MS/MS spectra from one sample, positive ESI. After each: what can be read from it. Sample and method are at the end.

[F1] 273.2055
255.174 35
255.138 34
241.122 46
213.163 57
213.128 100
199.148 51
199.111 50
185.133 50 C14H17+ (loss of CH12O4)
171.116 71 C13H15+
157.101 69 C12H13+
145.101 51 C11H13+
133.101 41 C10H13+
131.085 35 C10H11+
121.101 60 C9H13+
119.086 36 C9H11+
109.101 35 C8H13+
107.085 35 C8H11+
95.085 63 C7H11+
93.069 33 C7H9+
83.085 34 C6H11+
81.070 42 C6H9+
69.070 42 C5H9+
Assignment: Tentative composition C15H29O4+. Estimated probability 0.54. It comes off at 10.4 min.

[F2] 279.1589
279.158 13 C16H23O4+ precursor
247.169 12
223.132 7 C13H19O3+ (loss of C3H4O)
219.173 13
219.138 7 C14H19O2+ (loss of C2H4O2)
159.116 8 C12H15+
149.096 8 C10H13O+
149.023 100 C8H5O3+
135.117 10 C10H15+
127.112 10 C8H15O+
123.117 8 C9H15+
121.101 14 C9H13+
119.085 7 C9H11+
109.101 16 C8H13+
107.085 11 C8H11+
95.085 20 C7H11+
93.070 10 C7H9+
81.070 20 C6H9+
71.085 10 C5H11+
69.070 13 C5H9+
67.054 13 C5H7+
57.070 34 C4H9+
Assignment: [M+H]+ of C16H22O4; a weak lead is Dibutyl phthalate, CCCCOC(=O)c1ccccc1C(=O)OCCCC or something close to it. Class: Benzene and substituted derivatives. Estimated probability 0.63. It comes off at 10.3 min.
Candidates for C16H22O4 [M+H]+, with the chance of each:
  63% Dibutyl phthalate, CCCCOC(=O)c1ccccc1C(=O)OCCCC
  6% Diisobutyl phthalate, CC(C)COC(=O)c1ccccc1C(=O)OCC(C)C
  31% other

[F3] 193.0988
193.099 12 C10H18KO+ precursor
175.148 11
147.116 7
133.101 12
125.096 39 C8H13O+ (loss of C2H5K)
119.085 9
109.101 8 C8H13+ (loss of C2H5KO)
107.085 18 C8H11+ (loss of C2H7KO)
105.070 6
97.101 100 C7H13+ (loss of C3H5KO)
95.085 9 C7H11+ (loss of C3H7KO)
93.070 5 C7H9+
83.085 56 C6H11+
83.049 6 C5H7O+
81.070 16 C6H9+
79.054 11 C6H7+
69.070 17 C5H9+
69.033 6 C4H5O+
67.054 15 C5H7+
59.049 6 C3H7O+
55.054 79 C4H7+
55.018 7 C3H3O+
Assignment: Tentative composition C10H18KO+. This ion alone may not settle the call. Estimated probability 0.84. It comes off at 10.2 min.

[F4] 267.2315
235.206 69 C16H27O+ (loss of CH4O)
235.169 41
217.195 100 C16H25+ (loss of CH6O2)
161.132 38
151.111 34 C10H15O+
147.116 51
137.096 33 C9H13O+
135.117 41 C10H15+
133.101 59 C10H13+
121.101 43 C9H13+
119.085 47 C9H11+
109.101 61 C8H13+
107.085 34 C8H11+
97.101 40 C7H13+
95.085 96 C7H11+
93.070 34 C7H9+
83.085 59 C6H11+
81.070 80 C6H9+
69.070 75 C5H9+
67.054 38 C5H7+
57.070 37 C4H9+
55.054 32 C4H7+
Assignment: Ion formula C17H31O2+; adduct and structure open. Estimated probability 1.00. It comes off at 10.2 min.

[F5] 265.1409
265.141 100 C13H22NaO4+ precursor
233.153 40
205.158 31
205.121 16 C13H17O2+ (loss of H5NaO2)
191.143 18 C13H19O+ (loss of H3NaO3)
187.148 24
159.116 18 C12H15+
149.096 17 C10H13O+
145.101 24 C11H13+
137.096 21 C9H13O+
135.117 16 C10H15+
133.101 16 C10H13+
131.085 18 C10H11+
121.101 31 C9H13+
119.085 20 C9H11+
109.101 52 C8H13+
107.085 24 C8H11+
95.085 58 C7H11+
93.070 25 C7H9+
81.070 52 C6H9+
69.070 16 C5H9+
67.054 32 C5H7+
Assignment: Ion C13H22NaO4+, likely [M+Na]+ of C13H22O4; structure open. Estimated probability 0.74. It comes off at 10.3 min.

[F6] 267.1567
267.156 100 C13H24NaO4+ precursor
249.184 59
235.169 63
217.159 13
207.174 25
189.163 21
137.096 15 C9H13O+
133.101 19 C10H13+
123.080 15 C8H11O+
121.101 16 C9H13+
119.085 14 C9H11+
109.101 15 C8H13+
109.065 13 C7H9O+
107.085 19 C8H11+
98.984 15
95.085 25 C7H11+
95.049 14 C6H7O+
93.070 19 C7H9+
81.070 24 C6H9+
71.049 14 C4H7O+
69.070 13 C5H9+
67.054 14 C5H7+
Assignment: Ion formula C13H24NaO4+; adduct and structure open. This ion alone may not settle the call. Estimated probability 0.91. It comes off at 10.4 min.

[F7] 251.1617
251.162 98 C13H24NaO3+ precursor
233.188 7
177.054 15
173.132 7 C13H17+ (loss of H7NaO3)
149.096 7 C10H13O+
149.023 100
135.117 14 C10H15+
133.101 7 C10H13+
123.116 7 C9H15+
121.101 19 C9H13+
119.085 7 C9H11+
111.044 11 C6H7O2+
109.101 18 C8H13+
107.085 14 C8H11+
97.065 7 C6H9O+
95.085 25 C7H11+
93.070 11 C7H9+
81.070 22 C6H9+
79.054 7 C6H7+
69.070 8 C5H9+
67.054 14 C5H7+
57.070 18 C4H9+
Assignment: Tentative composition C13H24NaO3+. Estimated probability 0.53. It comes off at 10.3 min.

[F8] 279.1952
279.195 100 C17H27O3+ precursor
251.070 31
247.169 50 C16H23O2+ (loss of CH4O)
223.075 55
219.174 32 C15H23O+ (loss of C2H4O2)
201.163 17 C15H21+ (loss of C2H6O3)
195.080 27
167.085 22
163.111 17 C11H15O+
151.111 20 C10H15O+
149.096 17 C10H13O+
145.101 19 C11H13+
137.096 18 C9H13O+
135.116 17 C10H15+
121.101 24 C9H13+
109.101 29 C8H13+
107.085 20 C8H11+
95.085 44 C7H11+
93.070 18 C7H9+
81.070 44 C6H9+
69.070 20 C5H9+
67.054 23 C5H7+
Assignment: Ion formula C17H27O3+; adduct and structure open. Estimated probability 1.00. It comes off at 10.5 min.

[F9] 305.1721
305.172 100 C16H26NaO4+ precursor
273.185 6
273.149 5
245.154 6 C16H21O2+ (loss of H5NaO2)
213.241 3
185.132 4 C14H17+
171.116 4 C13H15+
161.096 3 C11H13O+
157.101 3 C12H13+
149.096 4 C10H13O+
145.101 4 C11H13+
135.080 4 C9H11O+
133.101 4 C10H13+
121.101 3 C9H13+
119.085 4 C9H11+
109.065 3 C7H9O+
107.085 4 C8H11+
105.070 3 C8H9+
95.085 4 C7H11+
93.070 4 C7H9+
91.054 7 C7H7+
81.070 5 C6H9+
Assignment: Tentative composition C16H26NaO4+. This ion alone may not settle the call. Estimated probability 0.87. It comes off at 10.4 min.

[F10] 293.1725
293.172 100 C15H26NaO4+ precursor
275.200 5
275.164 8
261.148 6
247.169 4
233.153 7 C15H21O2+ (loss of H5NaO2)
219.137 4 C14H19O2+ (loss of CH7NaO2)
201.127 5 C14H17O+ (loss of CH9NaO3)
173.132 5 C13H17+
159.116 6 C12H15+
145.101 5 C11H13+
133.101 4 C10H13+
121.101 6 C9H13+
119.085 5 C9H11+
109.101 8 C8H13+
107.085 6 C8H11+
105.070 4 C8H9+
95.085 10 C7H11+
93.070 5 C7H9+
81.070 11 C6H9+
67.054 7 C5H7+
57.070 4 C4H9+
Assignment: Tentative composition C15H26NaO4+. Estimated probability 0.82. It comes off at 10.2 min.

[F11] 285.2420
267.195 8
253.179 15
235.169 100
217.194 7 C16H25+ (loss of CH8O3)
217.159 12
207.174 17 C14H23O+ (loss of C3H10O2)
189.164 26 C14H21+ (loss of C3H12O3)
147.117 10 C11H15+
137.096 9 C9H13O+
133.101 19 C10H13+
127.112 10 C8H15O+
123.116 8 C9H15+
119.085 10 C9H11+
113.096 10 C7H13O+
109.101 14 C8H13+
97.101 10 C7H13+
95.085 17 C7H11+
85.101 7 C6H13+
83.085 11 C6H11+
81.070 11 C6H9+
69.070 15 C5H9+
57.070 16 C4H9+
Assignment: Tentative composition C17H33O3+. Estimated probability 0.88. It comes off at 10.3 min.

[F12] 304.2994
304.299 100 C21H38N+ precursor
212.237 26 C14H30N+ (loss of C7H8)
91.054 50 C7H7+
58.065 17 C3H8N+
Assignment: Likely Benzododecinium, CCCCCCCCCCCC[N+](C)(C)Cc1ccccc1 or a close isomer (C21H38N, [M]+). Class: Benzene and substituted derivatives. Estimated probability 0.82. It comes off at 10.2 min.
Candidates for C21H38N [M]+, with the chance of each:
  82% Benzododecinium, CCCCCCCCCCCC[N+](C)(C)Cc1ccccc1
  18% other

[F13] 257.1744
225.127 27
211.147 22
207.137 22 C13H19O2+ (loss of CH6O2)
197.132 78
197.096 21
193.122 27 C12H17O2+ (loss of C2H8O2)
183.117 32
169.100 25 C13H13+ (loss of CH12O4)
157.101 23 C12H13+
147.117 36 C11H15+
133.101 20 C10H13+
119.085 31 C9H11+
109.101 23 C8H13+
95.085 40 C7H11+
89.060 25
85.101 29 C6H13+
83.085 33 C6H11+
81.070 34 C6H9+
71.085 44 C5H11+
69.070 38 C5H9+
57.070 100 C4H9+
55.054 24 C4H7+
Assignment: Ion C14H25O4+, likely [M+H]+ of C14H24O4; structure open. Estimated probability 0.80. It comes off at 10.2 min.

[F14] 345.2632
313.180 27
309.242 52 C19H33O3+ (loss of 2 H2O)
295.226 34 C18H31O3+ (loss of CH6O2)
285.148 27
277.216 87 C18H29O2+ (loss of CH8O3)
165.127 34 C11H17O+
149.096 28 C10H13O+
147.117 34 C11H15+
139.111 54 C9H15O+
133.101 28 C10H13+
121.101 74 C9H13+
119.085 30 C9H11+
113.096 100 C7H13O+
109.101 33 C8H13+
107.085 37 C8H11+
95.085 82 C7H11+
93.070 42 C7H9+
85.101 66 C6H13+
81.070 50 C6H9+
69.070 40 C5H9+
67.054 27 C5H7+
57.070 27 C4H9+
Assignment: Tentatively the lipid FA 18:1;O3 methyl ester (C19H36O5, [M+H]+). Estimated probability 0.51. It comes off at 10.3 min.

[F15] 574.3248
331.282 13 C19H39O4+
313.273 100 C19H37O3+
257.247 8 C16H33O2+
239.236 35 C16H31O+
191.001 3
137.132 3
123.116 6 C9H15+
109.101 14 C8H13+
109.028 3
107.085 2
97.101 8 C7H13+
95.085 22 C7H11+
85.101 15 C6H13+
83.085 10 C6H11+
81.070 12 C6H9+
75.044 2
71.085 27 C5H11+
69.070 6 C5H9+
67.054 5 C5H7+
64.035 3
57.070 22 C4H9+
57.034 4
Assignment: Tentatively the lipid SQMG 16:0 (C25H48O11S, [M+NH4]+). Estimated probability 0.68. It comes off at 10.2 min.

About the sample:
Source given for the study: environmental samples
Study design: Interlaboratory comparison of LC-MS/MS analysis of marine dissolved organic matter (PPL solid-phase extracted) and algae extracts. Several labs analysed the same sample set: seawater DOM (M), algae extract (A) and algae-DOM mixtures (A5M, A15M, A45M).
Sample: material: algae extract 45% in marine DOM; method: laboratory 16; extract: PPL solid-phase extraction
Project: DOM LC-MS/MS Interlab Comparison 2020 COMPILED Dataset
